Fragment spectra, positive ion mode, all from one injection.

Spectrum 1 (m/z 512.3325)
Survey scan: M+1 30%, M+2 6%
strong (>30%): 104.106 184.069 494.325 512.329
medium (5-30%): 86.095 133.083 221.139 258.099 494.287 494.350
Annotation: Tentatively the lipid LPC 16:0;O (C24H50NO8P, [M+H]+). A better scan would help confirm this. (p = 0.92). Eluted at 3.4 min.
Peak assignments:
- 512.329 C24H51NO8P+ (precursor)
- 494.325 C24H49NO7P+ loss of H2O
- 221.139 C10H21O5+
- 104.106 C5H14NO+
- 86.095 C5H12N+

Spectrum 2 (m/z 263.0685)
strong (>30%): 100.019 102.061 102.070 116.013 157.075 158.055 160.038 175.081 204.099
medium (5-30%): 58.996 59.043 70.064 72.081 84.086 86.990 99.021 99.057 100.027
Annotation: The ion is C9H15N2O5S+. A better scan would help confirm this. Eluted at 3.5 min.

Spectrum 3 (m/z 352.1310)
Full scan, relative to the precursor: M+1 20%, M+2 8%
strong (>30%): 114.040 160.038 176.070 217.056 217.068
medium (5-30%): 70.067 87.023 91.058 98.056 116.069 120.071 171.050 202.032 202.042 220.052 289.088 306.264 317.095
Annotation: The ion is C16H22N3O4S+. (p = 0.94). Eluted at 3.4 min.
Possible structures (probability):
- Penicillin G, CC1(C)SC2C(NC(=O)Cc3ccccc3)C(=O)N2C1C(=O)O as [M+NH4]+ (0.30)
- Epicillin, CC1(C)SC2C(NC(=O)C(N)C3=CCC=CC3)C(=O)N2C1C(=O)O as [M+H]+ (0.24)
- other (0.46)
Peak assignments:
- 317.095 C16H17N2O3S+ loss of H2O + NH3
- 217.068 C13H13OS+ loss of C3H9N3O3
- 202.042 C10H8N3S+ loss of C6H14O4
- 202.032 C11H8NOS+ loss of C5H14N2O3
- 176.070 C10H10NO2+ loss of C6H12N2O2S
- 160.038 C9H6NO2+ loss of C7H16N2O2S
- 116.069 C5H10NO2+
- 91.058 C4H11S+

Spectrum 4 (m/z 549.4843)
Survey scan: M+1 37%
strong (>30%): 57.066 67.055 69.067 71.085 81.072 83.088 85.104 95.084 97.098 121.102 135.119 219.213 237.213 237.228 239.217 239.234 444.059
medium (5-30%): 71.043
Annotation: By mass alone: 121.102 C9H13+, 71.085 C5H11+, 67.055 C5H7+. Formula: undetermined. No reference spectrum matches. Eluted at 3.4 min.

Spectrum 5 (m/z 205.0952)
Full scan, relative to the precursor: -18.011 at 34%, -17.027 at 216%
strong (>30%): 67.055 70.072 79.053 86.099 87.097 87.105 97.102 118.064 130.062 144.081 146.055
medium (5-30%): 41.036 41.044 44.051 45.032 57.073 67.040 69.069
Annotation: The ion is C11H13N2O2+. A better scan would help confirm this. Some main peaks are unassigned, so the spectrum may be mixed. Eluted at 3.4 min.

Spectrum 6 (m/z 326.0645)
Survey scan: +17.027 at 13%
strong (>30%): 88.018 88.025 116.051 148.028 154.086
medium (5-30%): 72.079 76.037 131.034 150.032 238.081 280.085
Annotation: Precursor loses C6H8O6 to 150.032. Formula: undetermined. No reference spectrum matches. Eluted at 3.4 min.

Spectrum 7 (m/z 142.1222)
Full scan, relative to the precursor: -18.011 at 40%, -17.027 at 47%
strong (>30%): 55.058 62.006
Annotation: Tentative composition C8H16NO+. A better scan would help confirm this. Some main peaks are unassigned, so the spectrum may be mixed. Eluted at 3.4 min.

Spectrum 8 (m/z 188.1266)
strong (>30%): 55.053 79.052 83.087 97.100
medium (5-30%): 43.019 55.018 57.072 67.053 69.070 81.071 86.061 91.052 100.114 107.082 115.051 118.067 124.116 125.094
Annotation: Tentative composition C9H18NO3+. A better scan would help confirm this. Some main peaks are unassigned, so the spectrum may be mixed. The spectrum may be mixed. Eluted at 3.4 min.

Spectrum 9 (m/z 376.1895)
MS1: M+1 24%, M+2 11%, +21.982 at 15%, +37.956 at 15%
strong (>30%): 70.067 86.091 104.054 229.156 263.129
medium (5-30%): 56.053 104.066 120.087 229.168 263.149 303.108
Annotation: Tentative composition C16H30N3O5S+. The call may need more than this one scan. Some main peaks are unassigned, so the spectrum may be mixed. Eluted at 3.4 min.

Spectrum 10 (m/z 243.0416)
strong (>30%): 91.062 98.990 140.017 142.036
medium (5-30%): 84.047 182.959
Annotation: Tentative formulas, best first: C9H11N2O4S+, score 0.16. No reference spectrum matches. Eluted at 3.5 min.

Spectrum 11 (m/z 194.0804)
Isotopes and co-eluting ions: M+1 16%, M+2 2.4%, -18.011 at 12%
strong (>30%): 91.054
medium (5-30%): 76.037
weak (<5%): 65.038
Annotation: Tentative composition C10H12NO3+. The call may need more than this one scan. (p = 0.72). Eluted at 3.5 min.
Peak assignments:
- 91.054 C7H7+ loss of C3H5NO3
- 65.038 C5H5+ loss of C5H7NO3

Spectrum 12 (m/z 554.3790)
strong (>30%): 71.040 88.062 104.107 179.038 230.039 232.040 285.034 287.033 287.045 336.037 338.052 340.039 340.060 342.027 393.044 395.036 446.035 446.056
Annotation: By mass alone: 104.107 C5H14NO+. Commonly read as 104.107 (choline), though other structures fit. Formula: undetermined. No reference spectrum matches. The spectrum may be mixed. Eluted at 3.4 min.

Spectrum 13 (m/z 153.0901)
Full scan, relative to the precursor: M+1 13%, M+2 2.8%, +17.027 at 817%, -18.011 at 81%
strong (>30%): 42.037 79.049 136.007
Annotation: Tentative composition C9H13O2+. This ion alone may not settle the call. Some main peaks are unassigned, so the spectrum may be mixed. Eluted at 3.4 min.

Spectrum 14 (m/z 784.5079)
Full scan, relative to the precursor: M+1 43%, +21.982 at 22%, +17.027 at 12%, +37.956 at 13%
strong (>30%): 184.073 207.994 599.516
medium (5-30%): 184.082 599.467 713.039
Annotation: Likely formula C42H74NO10P ([M+H]+, ion C42H75NO10P+). Class: Glycerophospholipids. A better scan would help confirm this. (p = 0.89). Eluted at 3.4 min.
Peak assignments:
- 599.516 C36H72O4P+ loss of C6H3NO6
- 184.082 C5H14NO6+
- 184.073 C5H15NO4P+

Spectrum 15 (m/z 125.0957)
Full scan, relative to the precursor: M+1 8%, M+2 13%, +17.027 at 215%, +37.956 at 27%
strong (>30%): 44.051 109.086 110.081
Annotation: Tentative composition C8H13O+. Some main peaks are unassigned, so the spectrum may be mixed. Eluted at 3.4 min.

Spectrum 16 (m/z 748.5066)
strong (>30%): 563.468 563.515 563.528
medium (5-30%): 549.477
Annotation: Tentative composition C39H75NO10P+. A better scan would help confirm this. (p = 0.73) The spectrum may be mixed. Eluted at 3.4 min.
Peak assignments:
- 563.515 C33H72O4P+ loss of C6H3NO6
- 563.468 C35H63O5+ loss of C4H12NO5P

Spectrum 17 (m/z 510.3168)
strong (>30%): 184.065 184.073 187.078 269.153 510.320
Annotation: Tentative composition C24H49NO8P+. (p = 0.56) The spectrum may be mixed. Eluted at 3.4 min.
Peak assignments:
- 510.320 C24H49NO8P+ (precursor)
- 184.073 C5H15NO4P+

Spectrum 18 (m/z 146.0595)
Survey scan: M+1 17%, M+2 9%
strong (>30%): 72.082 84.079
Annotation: The ion is C9H8NO+. A better scan would help confirm this. Some main peaks are unassigned, so the spectrum may be mixed. Eluted at 3.4 min.

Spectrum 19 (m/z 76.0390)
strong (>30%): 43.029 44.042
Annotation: Tentative composition C2H6NO2+. Some main peaks are unassigned, so the spectrum may be mixed. Eluted at 3.5 min.

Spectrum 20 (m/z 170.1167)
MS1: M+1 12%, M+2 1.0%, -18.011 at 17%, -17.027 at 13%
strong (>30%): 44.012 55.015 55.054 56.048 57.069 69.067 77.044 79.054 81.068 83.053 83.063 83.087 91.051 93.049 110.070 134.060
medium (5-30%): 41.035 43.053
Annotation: Tentative composition C9H16NO2+. A better scan would help confirm this. Some main peaks are unassigned, so the spectrum may be mixed. Eluted at 3.4 min.

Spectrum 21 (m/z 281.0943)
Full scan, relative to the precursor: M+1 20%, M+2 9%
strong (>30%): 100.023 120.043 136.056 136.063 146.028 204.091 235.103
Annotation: Tentative composition C13H17N2O3S+. A better scan would help confirm this. (p = 0.70). Eluted at 3.4 min.
Peak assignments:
- 146.028 C5H8NO2S+ loss of C8H9NO
- 120.043 C7H6NO+ loss of C6H11NO2S

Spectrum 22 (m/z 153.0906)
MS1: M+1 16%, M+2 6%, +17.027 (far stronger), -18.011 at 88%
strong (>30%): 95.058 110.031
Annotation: Tentative composition C9H13O2+. This ion alone may not settle the call. Some main peaks are unassigned, so the spectrum may be mixed. Eluted at 3.4 min.

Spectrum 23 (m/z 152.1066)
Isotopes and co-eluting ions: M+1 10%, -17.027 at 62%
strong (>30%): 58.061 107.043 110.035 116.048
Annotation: Tentative composition C9H14NO+. This ion alone may not settle the call. Some main peaks are unassigned, so the spectrum may be mixed. Eluted at 3.4 min.

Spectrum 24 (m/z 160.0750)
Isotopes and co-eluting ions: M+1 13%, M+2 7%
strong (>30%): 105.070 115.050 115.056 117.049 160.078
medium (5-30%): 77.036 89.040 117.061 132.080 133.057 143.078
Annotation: Precursor loses CO to 132.080. By mass alone: 105.070 C8H9+. Formula: undetermined. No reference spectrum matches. Eluted at 3.4 min.

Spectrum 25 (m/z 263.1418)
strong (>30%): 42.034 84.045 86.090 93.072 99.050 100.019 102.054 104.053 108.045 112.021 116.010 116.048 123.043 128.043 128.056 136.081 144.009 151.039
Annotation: Tentative composition C11H23N2O3S+. This ion alone may not settle the call. The spectrum may be mixed. Eluted at 3.4 min.

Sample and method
Sample origin: Homo sapiens
MS platform: ABI Sciex 6600 TripleTOF
Strain: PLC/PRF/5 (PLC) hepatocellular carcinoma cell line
Genotype: wild type
Material: Cultured cells
Sample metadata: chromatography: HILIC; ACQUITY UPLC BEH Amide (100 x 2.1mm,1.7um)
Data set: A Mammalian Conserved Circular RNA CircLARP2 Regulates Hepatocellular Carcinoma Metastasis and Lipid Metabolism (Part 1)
